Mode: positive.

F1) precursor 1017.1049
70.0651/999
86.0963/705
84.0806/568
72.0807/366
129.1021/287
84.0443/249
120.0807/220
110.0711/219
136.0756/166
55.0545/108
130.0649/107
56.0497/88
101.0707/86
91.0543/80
By mass alone: 136.0756 C8H10NO+, 130.0649 C9H8N+, 129.1021 C6H13N2O+, 120.0807 C8H10N+, 110.0711 C5H8N3+, 101.0707 C4H9N2O+, 91.0543 C7H7+, 86.0963 C5H12N+, 84.0806 C5H10N+, 84.0443 C4H6NO+, 72.0807 C4H10N+, 70.0651 C4H8N+, 56.0497 C3H6N+, 55.0545 C4H7+. Possible markers: 136.0756 (tyrosine immonium), 120.0807 (phenylalanine immonium), 110.0711 (histidine immonium). Eluted at 5.6 min.

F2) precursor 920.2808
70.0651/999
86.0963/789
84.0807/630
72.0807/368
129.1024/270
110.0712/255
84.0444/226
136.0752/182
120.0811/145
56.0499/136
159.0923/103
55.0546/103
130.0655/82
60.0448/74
By mass alone: 136.0752 C8H10NO+, 130.0655 C9H8N+, 129.1024 C6H13N2O+, 120.0811 C8H10N+, 110.0712 C5H8N3+, 86.0963 C5H12N+, 84.0807 C5H10N+, 84.0444 C4H6NO+, 72.0807 C4H10N+, 70.0651 C4H8N+, 60.0448 C2H6NO+, 56.0499 C3H6N+, 55.0546 C4H7+. Possible markers: 136.0752 (tyrosine immonium), 110.0712 (histidine immonium), 86.0963 (leucine or isoleucine immonium). Eluted at 5.6 min.

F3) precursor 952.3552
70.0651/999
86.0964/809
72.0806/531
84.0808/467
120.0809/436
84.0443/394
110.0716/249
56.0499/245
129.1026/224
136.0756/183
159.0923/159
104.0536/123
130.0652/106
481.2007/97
By mass alone: 136.0756 C8H10NO+, 130.0652 C9H8N+, 129.1026 C6H13N2O+, 120.0809 C8H10N+, 86.0964 C5H12N+, 84.0808 C5H10N+, 84.0443 C4H6NO+, 72.0806 C4H10N+, 70.0651 C4H8N+, 56.0499 C3H6N+. Possible markers: 136.0756 (tyrosine immonium), 120.0809 (phenylalanine immonium), 86.0964 (leucine or isoleucine immonium). Eluted at 5.7 min.

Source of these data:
Source: Mus musculus
Instrument: Q Exactive
Run details: extract: 70% methanol; material: kidney; genotype: wild type
Project: BAAT knockout mouse metabolome
